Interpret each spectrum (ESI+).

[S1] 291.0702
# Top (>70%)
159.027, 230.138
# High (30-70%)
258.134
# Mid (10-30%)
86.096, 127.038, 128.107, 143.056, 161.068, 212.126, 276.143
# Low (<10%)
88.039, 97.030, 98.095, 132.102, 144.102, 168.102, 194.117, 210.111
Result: The ion is C10H12N4NaO5+. Much of the strong signal is not assigned to this ion. Retention time: 0.4 min.

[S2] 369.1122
# Top (>70%)
130.065 [C9H8N+ indolylmethyl (quinolinium)]
# Mid (10-30%)
174.037 [C10H8NS+ (C6H13NO6 lost)], 207.058 [C10H11N2OS+ from *SC(Cc1c[nH]c2ccccc12)=NO]
# Low (<10%)
131.070, 144.080, 146.058, 148.021, 156.079, 157.076 [C10H9N2+], 162.038 [C5H8NO5+], 163.037, 173.029, 175.039, 188.066, 189.047 [C10H9N2S+ (C6H12O6 lost)], 190.057, 208.059, 258.110
Result: [M+H]+ of C16H20N2O6S, probably 3-Indolylmethyldesulfoglucosinolate, OCC1OC(SC(Cc2c[nH]c3ccccc23)=NO)C(O)C(O)C1O. Retention time: 1.4 min.
Candidates for C16H20N2O6S [M+H]+, with the chance of each: 3-Indolylmethyldesulfoglucosinolate, OCC1OC(SC(Cc2c[nH]c3ccccc23)=NO)C(O)C(O)C1O: 0.75 | something else: 0.25

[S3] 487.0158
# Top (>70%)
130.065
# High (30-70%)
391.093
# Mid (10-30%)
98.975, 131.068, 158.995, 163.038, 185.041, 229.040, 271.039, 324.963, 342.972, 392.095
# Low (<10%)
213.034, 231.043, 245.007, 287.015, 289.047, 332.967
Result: Precursor loses C6H10O5 to 324.963. Low-mass fragments fit 130.065 C9H8N+. Often a marker: 130.065 (indole methylene); isomers are possible. Retention time: 1.4 min.

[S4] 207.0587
# Top (>70%)
130.064 [C9H8N+ (CH3NOS lost)]
# Mid (10-30%)
115.055, 117.057 [C8H7N+•], 118.066, 131.066, 146.058, 173.028 [C10H7NS+•]
# Low (<10%)
103.053, 132.079, 143.074, 144.077, 155.060 [C10H7N2+ (H4OS lost)], 162.036 [C9H8NS+ (CH3NO lost)], 170.062, 174.037
Result: Ion C10H11N2OS+, likely [M+H]+ of C10H10N2OS; structure open. Class: Indoles and derivatives. This scan alone may not settle the call. Retention time: 1.5 min.
Candidates for C10H10N2OS [M+H]+, with the chance of each: N-hydroxy-2-(1H-indol-3-yl)ethanethioamide, ON=C(S)Cc1c[nH]c2ccccc12: 0.37 | something else: 0.63

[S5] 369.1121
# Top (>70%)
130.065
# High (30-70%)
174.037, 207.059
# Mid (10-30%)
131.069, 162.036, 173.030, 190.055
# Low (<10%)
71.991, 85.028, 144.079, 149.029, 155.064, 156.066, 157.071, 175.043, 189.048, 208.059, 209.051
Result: Precursor loses C6H10O5 to 207.059. Low-mass fragments fit 130.065 C9H8N+. Often a marker: 130.065 (indole methylene); isomers are possible. Retention time: 1.5 min.

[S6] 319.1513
# Top (>70%)
277.130 [C13H17N4O3+ (CH2N2 lost)]
# High (30-70%)
231.076 [C12H11N2O3+ (C2H8N4 lost)], 259.118 [C13H15N4O2+ (CH4N2O lost)], 284.115
# Mid (10-30%)
150.055 [C8H8NO2+ (C6H11N5O lost)], 278.134, 302.124 [C14H16N5O3+ (NH3 lost)]
# Low (<10%)
132.042, 151.057, 187.090, 201.007, 230.090, 233.138 [C12H17N4O+ (C2H2N2O2 lost)], 260.094, 260.125, 261.031, 303.129, 319.152 [C14H19N6O3+ (precursor)]
Result: Tentative composition C14H19N6O3+. This scan alone may not settle the call. Retention time: 3.0 min.

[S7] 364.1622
# Top (>70%)
190.049 [C10H8NO3+ (C6H14N4O2 lost)]
# Mid (10-30%)
86.071 [C3H8N3+], 87.079, 112.085, 159.031 [C9H5NO2+•], 160.036, 162.053 [C7H6N4O+•], 175.026 [C9H5NO3+•], 191.052
# Low (<10%)
70.062, 119.066, 147.070, 163.034 [C4H7N2O5+], 193.036, 201.100, 203.054, 333.142, 364.160 [C16H22N5O5+ (precursor)]
Result: Tentative composition C16H22N5O5+. Retention time: 3.1 min.

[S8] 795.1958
# Top (>70%)
795.195 [C33H40NaO21+ (precursor)]
# High (30-70%)
633.142
# Mid (10-30%)
347.095, 471.087 [C21H20NaO11+], 634.147
# Low (<10%)
287.052, 348.097, 472.103, 541.155, 635.142, 729.943
Result: [M+Na]+ of C33H40O21; a weak lead is Kaempferol 3,7,4'-O-triglucoside, O=c1c(OC2OC(CO)C(O)C(O)C2O)c(-c2ccc(OC3OC(CO)C(O)C(O)C3O)cc2)oc2cc(OC3OC(CO)C(O)C(O)C3O)cc(O)c12 or something close to it. Class: Flavonoids. Retention time: 3.2 min.

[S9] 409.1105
# Top (>70%)
185.041 [C6H10NaO5+], 409.110 [C17H22NaO10+ (precursor)]
# High (30-70%)
247.057 [C11H12NaO5+ (C6H10O5 lost)]
# Mid (10-30%)
175.038 [C10H7O3+], 201.010, 208.068
# Low (<10%)
119.048 [C8H7O+], 147.043 [C9H7O2+], 157.038, 186.042, 203.051 [C6H12NaO6+], 207.063, 219.016, 248.061, 263.023, 265.069 [C13H13O6+ (C4H9NaO4 lost)], 281.032, 317.054
Result: [M+Na]+ of C17H22O10; a weak lead is Sinapoylhexoside, COc1cc(C=CC(=O)OC2OC(CO)C(O)C(O)C2O)cc(OC)c1O or something close to it. Retention time: 3.4 min.
Candidates for C17H22O10 [M+Na]+, with the chance of each: Sinapoylhexoside, COc1cc(C=CC(=O)OC2OC(CO)C(O)C(O)C2O)cc(OC)c1O: 0.12 | Sinapic acid O-glucoside, COc1cc(C=CC(=O)O)cc(OC)c1OC1OC(CO)C(O)C(O)C1O: 0.07 | something else: 0.81

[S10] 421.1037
# Top (>70%)
167.031 [C6H8NaO4+], 185.042, 217.014 [C6H10NaO5S+]
# Mid (10-30%)
179.059, 218.021, 228.032 [C9H10NO4S+ (C8H12NNaO3 lost)], 229.040, 390.088
# Low (<10%)
130.066, 160.076 [C10H10NO+], 168.035, 186.044, 187.006 [C7H7O4S+], 195.053 [C10H8N2NaO+], 201.034 [C10H10NaOS+], 219.024, 227.028, 274.037
Result: Ion C17H22N2NaO7S+, likely [M+Na]+ of C17H22N2O7S; structure open. Retention time: 3.6 min.
Candidates for C17H22N2O7S [M+Na]+, with the chance of each: COn1cc(CC(=NO)SC2OC(CO)C(O)C(O)C2O)c2ccccc21 (in silico): 0.20 | something else: 0.80

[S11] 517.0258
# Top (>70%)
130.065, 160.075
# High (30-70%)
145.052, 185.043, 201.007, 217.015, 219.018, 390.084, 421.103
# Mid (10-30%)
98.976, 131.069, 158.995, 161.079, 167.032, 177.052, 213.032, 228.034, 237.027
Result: Low-mass fragments fit 130.065 C9H8N+. Often a marker: 130.065 (indole methylene); isomers are possible. Retention time: 3.6 min.

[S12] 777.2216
# Top (>70%)
553.153
# High (30-70%)
177.055 [C10H9O3+], 554.159
# Mid (10-30%)
207.064 [C11H11O4+], 523.143, 777.229
# Low (<10%)
119.049, 178.059, 208.065, 225.077, 331.101 [C14H19O9+], 351.103 [C15H20NaO8+], 392.017, 393.022, 455.089, 524.140, 539.110, 555.156
Result: [M+Na]+ of C34H42O19; a weak lead is COc1cc(C=CC(=O)OC2OC(COC3OC(CO)C(O)C(O)C3O)C(OC(=O)C=Cc3cc(OC)c(O)c(OC)c3)C(O)C2O)cc(OC)c1O or something close to it. Class: Cinnamic acids and derivatives. Retention time: 4.4 min.
Candidates for C34H42O19 [M+Na]+, with the chance of each: 1,2-Disinapoylgentiobiose, COc1cc(C=CC(=O)OC2OC(COC3OC(CO)C(O)C(O)C3O)C(O)C(O)C2OC(=O)C=Cc2cc(OC)c(O)c(OC)c2)cc(OC)c1O: 0.21 | Sibiricose A4, COc1cc(C=CC(=O)OC2C(CO)OC(OC3(CO)OC(CO)C(O)C3OC(=O)C=Cc3cc(OC)c(O)c(OC)c3)C(O)C2O)cc(OC)c1O: 0.07 | COc1cc(C=CC(=O)OCC2OC(OCC3OC(OC(=O)C=Cc4cc(OC)c(O)c(OC)c4)C(O)C(O)C3O)C(O)C(O)C2O)cc(OC)c1O: 0.06 | COc1cc(C=CC(=O)OC2OC(COC3OC(CO)C(O)C(O)C3O)C(OC(=O)C=Cc3cc(OC)c(O)c(OC)c3)C(O)C2O)cc(OC)c1O: 0.04 | 3',6-Disinapoylsucrose, COc1cc(C=CC(=O)OCC2OC(OC3(CO)OC(CO)C(O)C3OC(=O)C=Cc3cc(OC)c(O)c(OC)c3)C(O)C(O)C2O)cc(OC)c1O: 0.04 | something else: 0.58

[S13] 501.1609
# Top (>70%)
177.054 [C10H9O3+]
# Mid (10-30%)
145.028 [C9H5O2+], 178.058
# Low (<10%)
127.039, 195.065
Result: Ion C22H29O13+, likely [M+H-H2O]+ of C22H30O14; structure open. Class: Cinnamic acids and derivatives. Retention time: 4.4 min.
Candidates for C22H30O14 [M+H-H2O]+, with the chance of each: Sibiricose A5, COc1cc(C=CC(=O)OC2C(O)C(CO)OC2(CO)OC2OC(CO)C(O)C(O)C2O)ccc1O: 0.08 | Arillatose B, COc1cc(C=CC(=O)OCC2OC(OC3(CO)OC(CO)C(O)C3O)C(O)C(O)C2O)ccc1O: 0.06 | something else: 0.86

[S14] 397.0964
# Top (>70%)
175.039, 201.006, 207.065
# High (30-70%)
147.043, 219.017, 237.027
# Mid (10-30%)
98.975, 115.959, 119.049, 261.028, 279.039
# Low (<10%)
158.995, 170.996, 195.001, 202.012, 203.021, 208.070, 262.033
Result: Reads as metal adduct ion. Retention time: 4.5 min.

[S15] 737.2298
# Top (>70%)
207.065 [C11H11O4+]
# Mid (10-30%)
175.039 [C10H7O3+], 208.068
# Low (<10%)
127.039, 147.043, 225.076, 351.107 [C17H19O8+], 369.118 [C17H21O9+]
Result: Ion C34H41O18+, likely [M+H-H2O]+ of C34H42O19; structure open. Class: Cinnamic acids and derivatives. Retention time: 4.6 min.
Candidates for C34H42O19 [M+H-H2O]+, with the chance of each: 1,2-Disinapoylgentiobiose, COc1cc(C=CC(=O)OC2OC(COC3OC(CO)C(O)C(O)C3O)C(O)C(O)C2OC(=O)C=Cc2cc(OC)c(O)c(OC)c2)cc(OC)c1O: 0.06 | 3',6-Disinapoylsucrose, COc1cc(C=CC(=O)OCC2OC(OC3(CO)OC(CO)C(O)C3OC(=O)C=Cc3cc(OC)c(O)c(OC)c3)C(O)C(O)C2O)cc(OC)c1O: 0.06 | COc1cc(C=CC(=O)OCC2OC(CO)(OC3OC(CO)C(O)C(OC(=O)C=Cc4cc(OC)c(O)c(OC)c4)C3O)C(O)C2O)cc(OC)c1O: 0.03 | something else: 0.85

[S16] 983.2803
# Top (>70%)
759.212
# High (30-70%)
207.064 [C11H11O4+], 729.202, 760.215
# Mid (10-30%)
177.054 [C10H9O3+], 351.109, 369.118 [C17H21O9+], 730.202 [C33H39NaO17+•], 761.225, 953.269 [C44H50NaO22+ (CH2O lost)], 954.264, 983.287 [C45H52NaO23+ (precursor)]
# Low (<10%)
175.038 [C10H7O3+], 208.073, 392.022, 407.065, 535.139, 731.212
Result: Ion C45H52NaO23+, likely [M+Na]+ of C45H52O23; structure open. Class: Cinnamic acids and derivatives. Retention time: 4.6 min.
Candidates for C45H52O23 [M+Na]+, with the chance of each: COc1cc(C=CC(=O)OC2OC(COC3OC(CO)C(O)C(O)C3OC(=O)C=Cc3cc(OC)c(O)c(OC)c3)C(O)C(O)C2OC(=O)C=Cc2cc(OC)c(O)c(OC)c2)cc(OC)c1O: 0.45 | something else: 0.55

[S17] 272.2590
# Top (>70%)
254.247 [C16H32NO+ (H2O lost)]
# Mid (10-30%)
86.060 [C4H8NO+ (C12H26O lost)], 88.075 [C4H10NO+ (C12H24O lost)], 100.076 [C5H10NO+ (C11H24O lost)], 255.249, 256.264, 272.260 [C16H34NO2+ (precursor)]
# Low (<10%)
70.066, 102.089, 106.086 [C4H12NO2+ (C12H22 lost)], 176.940, 181.098, 230.251
Result: Ion C16H34NO2+, likely [M+H]+ of C16H33NO2; structure open. Retention time: 6.0 min.
Candidates for C16H33NO2 [M+H]+, with the chance of each: CCCCCCCCCCCCN1CCOC(O)C1 (in silico): 0.11 | something else: 0.89

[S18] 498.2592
# Top (>70%)
335.259
# High (30-70%)
120.966, 164.008 [C2H8NNaO4P+], 336.262, 455.215 [C21H37NaO7P+ (C2H5N lost)]
# Mid (10-30%)
93.070 [C7H9+], 107.086 [C8H11+], 194.999, 357.238 [C21H34NaO3+ (C2H8NO4P lost)], 456.223, 498.261 [C23H42NNaO7P+ (precursor)]
# Low (<10%)
81.069 [C6H9+], 95.084, 97.066, 117.071, 121.099, 123.117 [C9H15+], 149.131
Result: The ion is C23H42NNaO7P+. Class: Glycerophospholipids. Retention time: 6.4 min.

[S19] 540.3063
# Top (>70%)
481.232 [C23H39NaO7P+ (C3H9N lost)]
# High (30-70%)
104.106 [C5H14NO+], 146.981 [C2H5NaO4P+]
# Mid (10-30%)
482.237
# Low (<10%)
81.070, 86.096 [C5H12N+], 105.109, 184.074, 335.257 [C21H35O3+], 336.258, 357.240, 483.240, 540.305 [C26H48NNaO7P+ (precursor)]
Result: Ion C26H48NNaO7P+, likely [M+Na]+ of C26H48NO7P; structure open. Class: Glycerophospholipids. Retention time: 6.6 min.

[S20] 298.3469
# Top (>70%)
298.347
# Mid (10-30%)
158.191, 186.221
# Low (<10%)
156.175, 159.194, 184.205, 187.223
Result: The ion is C20H44N+. This scan alone may not settle the call. Retention time: 7.4 min.

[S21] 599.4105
# Top (>70%)
221.154 [C14H21O2+]
# High (30-70%)
165.091 [C10H13O2+], 599.406 [C40H55O4+ (precursor)]
# Mid (10-30%)
151.076, 163.113, 203.144, 207.138 [C13H19O2+], 222.156, 247.169 [C16H23O2+], 287.201 [C19H27O2+], 341.306, 419.295, 507.353
# Low (<10%)
145.101 [C11H13+], 147.079, 166.095, 183.116 [C14H15+], 185.134
Result: Tentative composition C40H55O4+. Class: Prenol lipids. Retention time: 7.5 min.

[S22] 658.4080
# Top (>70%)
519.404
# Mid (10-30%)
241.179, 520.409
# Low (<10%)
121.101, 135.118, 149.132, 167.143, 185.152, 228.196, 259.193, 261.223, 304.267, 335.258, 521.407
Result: Low-mass fragments fit 167.143 C11H19O+, 149.132 C11H17+. Retention time: 7.5 min.

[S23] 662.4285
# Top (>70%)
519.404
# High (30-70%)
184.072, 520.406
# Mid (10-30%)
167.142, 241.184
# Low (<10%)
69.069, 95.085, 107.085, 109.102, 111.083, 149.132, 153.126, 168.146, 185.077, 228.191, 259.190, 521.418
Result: Low-mass fragments fit 149.132 C11H17+, 95.085 C7H11+, 69.069 C5H9+. Retention time: 7.5 min.

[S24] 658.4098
# Top (>70%)
517.387 [C32H53O5+ (C2H8NO4P lost)]
# High (30-70%)
518.391
# Mid (10-30%)
147.115, 184.074 [C5H15NO4P+], 519.401 [C32H55O5+ (C2H6NO4P lost)]
# Low (<10%)
81.069 [C6H9+], 95.085 [C7H11+], 105.069 [C8H9+], 121.100 [C9H13+], 165.127 [C11H17O+], 183.138 [C11H19O2+], 208.172, 226.179 [C13H24NO2+], 306.283, 335.253, 501.391 [C32H53O4+ (C2H8NO5P lost)], 599.361, 658.411 [C34H61NO9P+ (precursor)]
Result: Tentative composition C34H61NO9P+. Class: Glycerophospholipids. Retention time: 7.8 min.

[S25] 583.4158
# Top (>70%)
491.352 [C33H47O3+ (C7H8 lost)]
# High (30-70%)
221.153 [C14H21O2+], 492.354, 583.416 [C40H55O3+ (precursor)]
# Mid (10-30%)
107.085 [C8H11+], 133.099, 145.101 [C11H13+], 147.116 [C11H15+], 151.076, 157.101 [C12H13+], 159.116 [C12H15+], 165.093, 169.098, 171.115, 183.115, 203.141 [C14H19O+], 211.147 [C16H19+], 353.243
Result: Tentative composition C40H55O3+. Retention time: 7.8 min.
Candidates for C40H54O3 [M+H]+, with the chance of each: Cyclodiadinoxanthin, CC(C#CC1=C(C)CC(O)CC1(C)C)=CC=CC(C)=CC=CC=C(C)C=CC=C(C)C=CC12OC(CC1(C)C)CC2(C)O: 0.09 | Adonixanthin, CC(C=CC=C(C)C=CC1=C(C)CC(O)CC1(C)C)=CC=CC=C(C)C=CC=C(C)C=CC1=C(C)C(=O)C(O)CC1(C)C: 0.08 | CC(C#CC1=C(C)CC(O)CC1(C)C)=CC=CC(C)=CC=CC=C(C)C=CC=C(C)C=CC(=O)C1(C)CC(O)CC1(C)C (in silico): 0.05 | something else: 0.78

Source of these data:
Source given for the study: food metagenome
Mass spectrometer: maXis
Preparation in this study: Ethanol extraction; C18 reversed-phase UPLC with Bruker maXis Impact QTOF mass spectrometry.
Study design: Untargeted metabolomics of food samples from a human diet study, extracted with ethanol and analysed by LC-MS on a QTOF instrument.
Extract: ethanol
Material: food
Method: C18 RP-UPLC, Bruker maXis Impact QTOF
Project: ONR - Human Diet - QTOF
MassIVE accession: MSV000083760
